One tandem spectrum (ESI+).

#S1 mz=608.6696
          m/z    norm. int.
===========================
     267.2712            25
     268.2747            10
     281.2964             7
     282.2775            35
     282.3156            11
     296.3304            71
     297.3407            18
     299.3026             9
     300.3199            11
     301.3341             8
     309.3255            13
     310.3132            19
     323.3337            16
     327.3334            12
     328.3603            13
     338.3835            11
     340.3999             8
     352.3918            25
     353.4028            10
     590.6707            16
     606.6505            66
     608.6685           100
Best ion formula, uncertain: C41H86NO+. This scan alone may not settle the call. tR 627 s.

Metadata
Mass spectrometer: maXis
Study design: Fungus garden of the leafcutter-like ant Trachymyrmex septentrionalis was deconstructed into fungus garden samples, corn flour substrate, ant trash and ants. Extracts were profiled by LC-MS/MS to map the chemistry of each component.
Sample: run type: standard; method: C18 reversed phase, ESI positive, maXis Q-TOF
Project: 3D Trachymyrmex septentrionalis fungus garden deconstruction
